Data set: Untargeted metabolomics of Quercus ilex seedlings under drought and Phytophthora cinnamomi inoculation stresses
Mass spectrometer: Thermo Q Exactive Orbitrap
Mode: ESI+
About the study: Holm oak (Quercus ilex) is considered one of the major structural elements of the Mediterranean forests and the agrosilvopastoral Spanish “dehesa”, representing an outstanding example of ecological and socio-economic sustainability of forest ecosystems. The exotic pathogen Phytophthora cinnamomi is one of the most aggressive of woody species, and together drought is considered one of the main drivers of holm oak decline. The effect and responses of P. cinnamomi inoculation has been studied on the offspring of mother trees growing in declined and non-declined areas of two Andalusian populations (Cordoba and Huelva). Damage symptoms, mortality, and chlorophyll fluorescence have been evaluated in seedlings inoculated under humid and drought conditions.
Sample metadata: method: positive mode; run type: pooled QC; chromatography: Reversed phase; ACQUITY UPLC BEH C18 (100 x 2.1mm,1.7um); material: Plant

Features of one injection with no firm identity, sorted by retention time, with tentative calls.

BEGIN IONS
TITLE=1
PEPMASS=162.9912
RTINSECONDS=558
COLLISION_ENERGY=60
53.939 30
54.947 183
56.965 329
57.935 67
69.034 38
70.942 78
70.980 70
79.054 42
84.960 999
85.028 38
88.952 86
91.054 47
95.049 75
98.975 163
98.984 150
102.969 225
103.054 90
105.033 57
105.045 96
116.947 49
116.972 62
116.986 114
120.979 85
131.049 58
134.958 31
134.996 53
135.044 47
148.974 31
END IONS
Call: Likely inorganic or metal-containing ion. The spectrum may be mixed.

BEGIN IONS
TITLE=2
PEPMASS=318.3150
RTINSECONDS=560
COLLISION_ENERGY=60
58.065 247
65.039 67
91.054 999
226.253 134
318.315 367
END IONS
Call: Likely Benzalkonium, CCCCCCCCCCCCC[N+](C)(C)Cc1ccccc1 or a close isomer (C22H40N, [M]+).
Chance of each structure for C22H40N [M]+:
Benzalkonium, CCCCCCCCCCCCC[N+](C)(C)Cc1ccccc1: 0.79
none of these: 0.21
Peak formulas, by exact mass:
58.065: C3H8N+
65.039: C5H5+
91.054: C7H7+
226.253: C15H32N+ loss of C7H8
318.315: C22H40N+ precursor

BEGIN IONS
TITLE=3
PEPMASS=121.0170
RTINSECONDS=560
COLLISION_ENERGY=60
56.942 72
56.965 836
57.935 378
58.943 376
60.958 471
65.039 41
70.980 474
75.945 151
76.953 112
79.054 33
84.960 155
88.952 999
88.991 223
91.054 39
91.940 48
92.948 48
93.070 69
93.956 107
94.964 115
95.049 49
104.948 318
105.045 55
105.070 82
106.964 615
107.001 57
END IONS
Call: Likely inorganic or metal-containing ion. The spectrum may be mixed.

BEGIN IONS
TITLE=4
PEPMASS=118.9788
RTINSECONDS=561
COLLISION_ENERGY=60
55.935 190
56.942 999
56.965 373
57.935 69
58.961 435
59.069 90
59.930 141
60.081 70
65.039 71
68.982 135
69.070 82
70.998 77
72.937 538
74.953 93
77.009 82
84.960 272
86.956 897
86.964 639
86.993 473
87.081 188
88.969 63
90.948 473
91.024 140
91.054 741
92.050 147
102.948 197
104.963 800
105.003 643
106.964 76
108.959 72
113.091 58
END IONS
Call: Likely inorganic or metal-containing ion.

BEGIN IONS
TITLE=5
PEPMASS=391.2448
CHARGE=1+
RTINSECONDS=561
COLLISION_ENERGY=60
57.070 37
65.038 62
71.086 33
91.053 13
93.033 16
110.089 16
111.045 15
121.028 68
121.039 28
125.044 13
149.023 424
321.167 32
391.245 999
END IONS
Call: Ion formula probably C21H36NaO5+. The call may need more than this one scan.
Chance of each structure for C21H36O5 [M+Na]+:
1,2r-diacetoxy-4r-hydroxy-n-heptadeca-16-yne, C#CCCCCCCCCCCCC(O)CC(COC(C)=O)OC(C)=O: 0.07
[(2R,4R)-2-acetyloxy-1-hydroxyheptadec-16-yn-4-yl] acetate, C#CCCCCCCCCCCCC(CC(CO)OC(C)=O)OC(C)=O: 0.07
1,4r-diacetoxy-2r-hydroxy-n-heptadec-16-yne, C#CCCCCCCCCCCCC(CC(O)COC(C)=O)OC(C)=O: 0.03
none of these: 0.83
Peak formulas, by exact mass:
57.070: C4H9+
65.038: C5H5+
71.086: C5H11+
121.028: C7H5O2+
149.023: C8H5O3+
321.167: C16H26NaO5+ loss of C5H10
391.245: C21H36NaO5+ precursor

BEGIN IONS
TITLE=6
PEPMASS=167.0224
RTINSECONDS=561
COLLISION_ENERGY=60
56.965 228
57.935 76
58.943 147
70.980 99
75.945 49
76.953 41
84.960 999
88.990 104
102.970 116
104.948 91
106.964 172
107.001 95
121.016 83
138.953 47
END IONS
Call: Likely inorganic or metal-containing ion. The spectrum may be mixed.

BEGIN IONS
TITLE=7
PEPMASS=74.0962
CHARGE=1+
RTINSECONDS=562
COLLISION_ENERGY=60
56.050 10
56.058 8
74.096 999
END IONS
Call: Ion formula C4H12N+; adduct and structure open. A better scan would help confirm this.

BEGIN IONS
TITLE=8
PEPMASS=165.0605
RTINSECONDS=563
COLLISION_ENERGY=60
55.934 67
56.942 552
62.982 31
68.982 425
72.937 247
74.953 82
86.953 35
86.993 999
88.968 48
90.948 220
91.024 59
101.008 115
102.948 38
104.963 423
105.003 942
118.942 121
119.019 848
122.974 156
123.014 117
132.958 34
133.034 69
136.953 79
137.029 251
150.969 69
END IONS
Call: Likely magnesium adduct ion: MgC4H13O5+. The spectrum may be mixed.

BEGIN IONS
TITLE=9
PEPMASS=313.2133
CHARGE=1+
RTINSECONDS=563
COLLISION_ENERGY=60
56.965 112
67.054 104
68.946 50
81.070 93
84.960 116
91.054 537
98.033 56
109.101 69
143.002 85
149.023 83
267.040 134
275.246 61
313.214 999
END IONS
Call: Small ions: 109.101 C8H13+, 91.054 C7H7+, 81.070 C6H9+, 67.054 C5H7+. Commonly read as 91.054 (benzyl or tropylium), though other structures fit. No formula scored well. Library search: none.

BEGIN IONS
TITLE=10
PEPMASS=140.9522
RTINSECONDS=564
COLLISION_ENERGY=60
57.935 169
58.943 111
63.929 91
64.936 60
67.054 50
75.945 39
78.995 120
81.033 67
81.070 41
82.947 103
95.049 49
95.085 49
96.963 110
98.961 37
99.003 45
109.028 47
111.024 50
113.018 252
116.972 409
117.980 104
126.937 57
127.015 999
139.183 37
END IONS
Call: Precursor loses CO2 to 96.963. No formula scored well. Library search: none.

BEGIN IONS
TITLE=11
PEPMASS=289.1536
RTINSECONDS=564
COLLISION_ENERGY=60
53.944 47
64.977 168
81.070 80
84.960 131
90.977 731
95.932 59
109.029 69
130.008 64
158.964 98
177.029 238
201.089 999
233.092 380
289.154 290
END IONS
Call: Ion formula C12H27NaO4P+; adduct and structure open. This ion alone may not settle the call. Much of the strong signal is not assigned to this ion.

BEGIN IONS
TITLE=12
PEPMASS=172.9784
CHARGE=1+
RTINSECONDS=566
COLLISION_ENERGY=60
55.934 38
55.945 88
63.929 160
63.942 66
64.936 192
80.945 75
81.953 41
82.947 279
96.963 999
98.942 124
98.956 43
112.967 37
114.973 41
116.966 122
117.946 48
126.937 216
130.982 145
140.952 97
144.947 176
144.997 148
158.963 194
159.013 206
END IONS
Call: Likely inorganic or metal-containing ion.

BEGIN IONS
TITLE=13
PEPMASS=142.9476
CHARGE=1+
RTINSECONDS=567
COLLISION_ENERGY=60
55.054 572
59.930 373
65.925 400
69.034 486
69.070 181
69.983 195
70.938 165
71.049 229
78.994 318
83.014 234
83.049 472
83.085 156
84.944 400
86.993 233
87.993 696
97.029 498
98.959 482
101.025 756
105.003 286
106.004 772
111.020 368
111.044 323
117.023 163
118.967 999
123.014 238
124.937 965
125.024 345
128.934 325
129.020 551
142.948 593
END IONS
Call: Precursor loses H2O to 124.937. No formula scored well. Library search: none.

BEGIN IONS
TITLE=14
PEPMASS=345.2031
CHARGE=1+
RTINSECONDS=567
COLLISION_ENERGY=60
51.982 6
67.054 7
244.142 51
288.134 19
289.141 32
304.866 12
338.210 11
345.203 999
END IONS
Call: Ion formula probably C19H30NaO4+.
Peak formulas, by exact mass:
67.054: C5H7+
244.142: C14H21NaO2+•
288.134: C15H21NaO4+•
289.141: C15H22NaO4+ loss of C4H8
345.203: C19H30NaO4+ precursor

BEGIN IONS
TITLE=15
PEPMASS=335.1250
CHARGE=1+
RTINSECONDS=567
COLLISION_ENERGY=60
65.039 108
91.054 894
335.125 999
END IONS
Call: Likely Benzyl butyl phthalate, CCCCOC(=O)c1ccccc1C(=O)OCc1ccccc1 or a close isomer (C19H20O4, [M+Na]+). Class: Benzene and substituted derivatives. This ion alone may not settle the call.
Peak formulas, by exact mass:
65.039: C5H5+
91.054: C7H7+
335.125: C19H20NaO4+ precursor

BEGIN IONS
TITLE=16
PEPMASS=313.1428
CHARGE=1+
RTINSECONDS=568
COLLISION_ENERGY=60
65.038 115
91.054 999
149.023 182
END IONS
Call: Likely Benzyl butyl phthalate, CCCCOC(=O)c1ccccc1C(=O)OCc1ccccc1 or a close isomer (C19H20O4, [M+H]+). Class: Benzene and substituted derivatives.
Chance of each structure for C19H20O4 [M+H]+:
Benzyl butyl phthalate, CCCCOC(=O)c1ccccc1C(=O)OCc1ccccc1: 0.85
none of these: 0.15
Peak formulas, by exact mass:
65.038: C5H5+
91.054: C7H7+
149.023: C8H5O3+
